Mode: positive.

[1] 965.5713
strong (>30%): 70.066 [C4H8N+] 86.097 [C5H12N+]
medium (5-30%): 183.149 [C10H19N2O+] 211.145 [C11H19N2O2+] 215.140 [C10H19N2O3+] 98.061 [C5H8NO+] 308.198 [C16H26N3O3+] 126.055 [C6H8NO2+] 91.888 230.115 [C9H16N3O4+]
weak (<5%): 72.082 [C4H10N+] 195.113 [C10H15N2O2+] 171.078 351.205
ID: Best ion formula, uncertain: C45H77N10O13+. Confidence 0.61. Observed at 305 s.
Ranked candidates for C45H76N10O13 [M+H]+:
CCC(C)C(N)C(=O)N1CCCC1C(=O)N1CCCC1C(=O)NC(CC(C)C)C(=O)NC(C(=O)NC(CCC(N)=O)C(=O)NC(C(=O)N1CCCC1C(=O)NC(C(=O)O)C(C)C)C(C)O)C(C)O: 12%
not listed: 88%

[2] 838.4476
strong (>30%): 70.066 [C4H8N+] 183.150 [C10H19N2O+] 155.082 [C7H11N2O2+] 230.114 [C9H16N3O4+] 337.224
medium (5-30%): 217.134 [C13H17N2O+] 252.135 [C12H18N3O3+] 365.219 240.171 [C12H22N3O2+] 245.129 [C14H17N2O2+] 127.087 [C6H11N2O+] 120.081 [C8H10N+] 213.088 [C9H13N2O4+]
weak (<5%): 211.145 [C11H19N2O2+] 86.097 [C5H12N+] 133.061 [C4H9N2O3+] 183.077
ID: Tentatively CCC(C)C(NC(=O)C1CCCN1C(=O)CNC(=O)C1CCCN1C(=O)C(Cc1ccccc1)NC(=O)C1CCCN1)C(=O)N1CCCC1C(=O)NC(CC(N)=O)C(=O)O or a related isomer (C41H59N9O10, [M+H]+). Likely class: Peptidomimetics. Confidence 0.51. Observed at 305 s.
Ranked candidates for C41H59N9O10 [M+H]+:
CCC(C)C(NC(=O)C1CCCN1C(=O)CNC(=O)C1CCCN1C(=O)C(Cc1ccccc1)NC(=O)C1CCCN1)C(=O)N1CCCC1C(=O)NC(CC(N)=O)C(=O)O: 42%
CC(C)CC(NC(=O)C1CCCN1C(=O)CNC(=O)C1CCCN1C(=O)C(Cc1ccccc1)NC(=O)C1CCCN1)C(=O)N1CCCC1C(=O)NC(CC(N)=O)C(=O)O (in silico): 3%
not listed: 55%

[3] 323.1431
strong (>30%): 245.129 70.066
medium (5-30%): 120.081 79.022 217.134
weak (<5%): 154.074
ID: Tentative formulas, best first: C16H23N2O3S+ 0.90. Top candidate: [M+H]+ of C16H22N2O3S. Assuming C16H23N2O3S+: peaks explained: 245.129 C14H17N2O2+, 217.134 C13H17N2O+, 120.081 C8H10N+, 79.022 C2H7OS+, 70.066 C4H8N+. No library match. Observed at 306 s.

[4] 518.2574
strong (>30%): 306.106 518.258 [C23H37N5NaO7+ (precursor)] 419.191 [C18H28N4NaO6+] 129.103 [C6H13N2O+] 70.066 [C4H8N+]
medium (5-30%): 84.082 [C5H10N+] 373.186 [C17H26N4NaO4+] 86.097 [C5H12N+] 72.081 [C4H10N+] 116.071 [C5H10NO2+] 209.053 [C4H9N4O6+] 120.081 [C8H10N+]
weak (<5%): 110.072 [C5H8N3+] 84.045 [C4H6NO+] 401.182 71.069 91.890
ID: Best ion formula, uncertain: C23H37N5NaO7+. Another ion of the same compound would help confirm this. Confidence 0.77. Observed at 308 s.

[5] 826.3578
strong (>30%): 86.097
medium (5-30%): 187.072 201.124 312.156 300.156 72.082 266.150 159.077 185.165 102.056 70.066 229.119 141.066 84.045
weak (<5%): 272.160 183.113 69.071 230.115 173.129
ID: Small ions: 159.077 C6H11N2O3+, 141.066 C6H9N2O2+, 102.056 C4H8NO2+, 86.097 C5H12N+, 84.045 C4H6NO+, 72.082 C4H10N+, 70.066 C4H8N+. No confident formula. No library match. Observed at 310 s.

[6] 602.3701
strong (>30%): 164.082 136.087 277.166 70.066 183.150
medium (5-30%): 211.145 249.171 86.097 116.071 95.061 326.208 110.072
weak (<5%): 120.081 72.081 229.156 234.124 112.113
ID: Small ions: 136.087 C7H10N3+, 116.071 C5H10NO2+, 110.072 C5H8N3+, 95.061 C5H7N2+, 86.097 C5H12N+, 70.066 C4H8N+. No confident formula. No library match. Observed at 310 s.

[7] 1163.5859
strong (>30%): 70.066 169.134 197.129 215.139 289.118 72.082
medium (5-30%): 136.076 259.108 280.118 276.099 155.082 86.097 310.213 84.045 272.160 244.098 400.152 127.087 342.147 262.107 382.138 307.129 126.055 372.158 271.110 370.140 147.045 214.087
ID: Small ions: 155.082 C7H11N2O2+, 136.076 C8H10NO+, 127.087 C6H11N2O+, 126.055 C6H8NO2+, 86.097 C5H12N+, 84.045 C4H6NO+, 72.082 C4H10N+, 70.066 C4H8N+. No confident formula. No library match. Observed at 313 s.

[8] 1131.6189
strong (>30%): 70.066 [C4H8N+] 169.134 [C9H17N2O+]
medium (5-30%): 127.087 [C6H11N2O+] 155.082 [C7H11N2O2+] 338.136 86.097 [C5H12N+] 72.082 [C4H10N+]
weak (<5%): 197.129 [C10H17N2O2+] 169.111 336.205 116.071 112.088 84.045
ID: Best ion formula, uncertain: C51H83N14O15+. Confidence 0.57. Observed at 314 s.

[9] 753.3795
strong (>30%): 70.066 [C4H8N+] 226.119 [C10H16N3O3+] 115.087 [C5H11N2O+]
medium (5-30%): 355.162 86.097 [C5H12N+] 472.241 198.124 [C9H16N3O2+]
weak (<5%): 118.087 [C5H12NO2+] 72.082 [C4H10N+] 258.109
ID: C33H53N8O12+; most likely C33H52N8O12 as [M+H]+. No structure assigned. Likely class: Polypeptides. Confidence 0.78. Observed at 315 s.
Ranked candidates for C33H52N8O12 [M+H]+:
CC(C)CC(NC(=O)CNC(=O)C1CCC(=O)N1)C(=O)N1CCCC1C(=O)NC(CCC(N)=O)C(=O)NC(CCC(=O)O)C(=O)NC(C(=O)O)C(C)C (in silico): 6%
CCC(C)C(NC(=O)CNC(=O)C1CCC(=O)N1)C(=O)N1CCCC1C(=O)NC(CCC(N)=O)C(=O)NC(CCC(=O)O)C(=O)NC(C(=O)O)C(C)C (in silico): 4%
not listed: 90%

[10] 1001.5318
strong (>30%): 136.076 [C8H10NO+] 169.134 [C9H17N2O+] 70.066 [C4H8N+] 197.129 [C10H17N2O2+] 72.082 [C4H10N+] 215.139 [C10H19N2O3+] 181.098 [C9H13N2O2+]
medium (5-30%): 292.130 [C14H18N3O4+] 86.097 [C5H12N+] 275.103 [C14H15N2O4+] 155.082 [C7H11N2O2+] 127.087 [C6H11N2O+] 272.161 [C12H22N3O4+] 101.072 [C4H9N2O+] 209.093 [C10H13N2O3+] 84.045 [C4H6NO+] 310.213 258.109 [C10H16N3O5+] 280.166 [C14H22N3O3+] 421.173
weak (<5%): 241.082 [C10H13N2O5+] 147.044 [C9H7O2+] 227.103 [C10H15N2O4+] 240.098 249.161 119.050 258.077 367.235
ID: Likely CC(C)CC(NC(=O)C(NC(=O)C1CCCN1C(=O)C(CCC(=O)O)NC(=O)C(CCC(N)=O)NC(=O)C(N)Cc1ccc(O)cc1)C(C)C)C(=O)NCC(=O)N1CCCC1C(=O)NC(C(=O)O)C(C)C or a close isomer (C47H72N10O14, [M+H]+). Likely class: Carboxylic acids and derivatives. Confidence 0.74. Observed at 318 s.
Ranked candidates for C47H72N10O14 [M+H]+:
CC(C)CC(NC(=O)C(NC(=O)C1CCCN1C(=O)C(CCC(=O)O)NC(=O)C(CCC(N)=O)NC(=O)C(N)Cc1ccc(O)cc1)C(C)C)C(=O)NCC(=O)N1CCCC1C(=O)NC(C(=O)O)C(C)C: 74%
not listed: 26%

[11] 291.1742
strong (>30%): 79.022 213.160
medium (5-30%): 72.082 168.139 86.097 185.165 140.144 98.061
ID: Tentative formulas, best first: C13H27N2O3S+ 0.86. Top candidate: [M+H]+ of C13H26N2O3S. Assuming C13H27N2O3S+: fragments: 213.160 C11H21N2O2+, 185.165 C10H21N2O+, 168.139 C10H18NO+, 140.144 C9H18N+, 98.061 C5H8NO+, 86.097 C5H12N+, 79.022 C2H7OS+, 72.082 C4H10N+. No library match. Observed at 318 s.

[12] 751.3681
strong (>30%): 70.066 [C4H8N+]
medium (5-30%): 169.134 [C9H17N2O+] 136.076 [C8H10NO+] 263.139 [C14H19N2O3+] 72.082 [C4H10N+] 233.129 [C13H17N2O2+] 197.129 [C10H17N2O2+] 166.087 [C9H12NO2+] 261.124 [C14H17N2O3+] 120.081 [C8H10N+] 326.171 [C15H24N3O5+] 181.097 [C9H13N2O2+] 209.093 [C10H13N2O3+]
weak (<5%): 489.235 [C24H33N4O7+] 342.182 360.193
ID: Tentatively CC(C)C(NC(=O)C1CCCN1C(=O)C(N)Cc1ccc(O)cc1)C(=O)NC(CCC(=O)O)C(=O)N1CCCC1C(=O)NC(Cc1ccccc1)C(=O)O or a related isomer (C38H50N6O10, [M+H]+). Likely class: Carboxylic acids and derivatives. Confidence 0.63. Observed at 319 s.
Ranked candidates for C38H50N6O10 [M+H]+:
CC(C)C(NC(=O)C1CCCN1C(=O)C(N)Cc1ccc(O)cc1)C(=O)NC(CCC(=O)O)C(=O)N1CCCC1C(=O)NC(Cc1ccccc1)C(=O)O: 63%
not listed: 37%

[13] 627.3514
strong (>30%): 70.066 [C4H8N+] 229.155 [C11H21N2O3+] 383.230 [C18H31N4O5+] 155.082 [C7H11N2O2+]
medium (5-30%): 217.134 [C13H17N2O+] 127.087 [C6H11N2O+] 286.177 [C13H24N3O4+] 245.129 [C14H17N2O2+] 183.150 [C10H19N2O+] 120.081 [C8H10N+]
weak (<5%): 337.224 86.097 [C5H12N+] 270.145 252.135
ID: Likely Isoleucine, L-prolyl-phenylalanyl-prolylglycyl-prolyl-, CCC(C)C(NC(=O)C1CCCN1C(=O)CNC(=O)C1CCCN1C(=O)C(Cc1ccccc1)NC(=O)C1CCCN1)C(=O)O or a close isomer (C32H46N6O7, [M+H]+). Likely class: Polypeptides. Confidence 0.74. Observed at 320 s.
Ranked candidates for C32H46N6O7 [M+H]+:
Isoleucine, L-prolyl-phenylalanyl-prolylglycyl-prolyl-, CCC(C)C(NC(=O)C1CCCN1C(=O)CNC(=O)C1CCCN1C(=O)C(Cc1ccccc1)NC(=O)C1CCCN1)C(=O)O: 74%
not listed: 26%

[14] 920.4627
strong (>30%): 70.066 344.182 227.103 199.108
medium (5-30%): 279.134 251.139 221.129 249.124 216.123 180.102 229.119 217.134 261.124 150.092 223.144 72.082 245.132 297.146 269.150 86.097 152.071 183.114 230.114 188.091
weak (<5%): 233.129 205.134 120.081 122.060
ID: Small ions: 152.071 C8H10NO2+, 150.092 C9H12NO+, 86.097 C5H12N+, 72.082 C4H10N+, 70.066 C4H8N+. No confident formula. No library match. Observed at 321 s.

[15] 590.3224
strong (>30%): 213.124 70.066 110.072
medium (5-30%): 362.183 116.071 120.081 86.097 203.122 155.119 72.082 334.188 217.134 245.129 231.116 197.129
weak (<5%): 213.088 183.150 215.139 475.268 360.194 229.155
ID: Small ions: 155.119 C8H15N2O+, 120.081 C8H10N+, 116.071 C5H10NO2+, 110.072 C5H8N3+, 86.097 C5H12N+, 72.082 C4H10N+, 70.066 C4H8N+. No confident formula. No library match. Observed at 324 s.

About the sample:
Sample origin: Bacteroides vulgatus
MS platform: Q Exactive
Sample: strain: ATCC 8482; extract: methanol-water 1:1; time: 18 h; treatment: no chemical mixture (control); method: C18 reverse phase, positive ESI, Q Exactive
Project: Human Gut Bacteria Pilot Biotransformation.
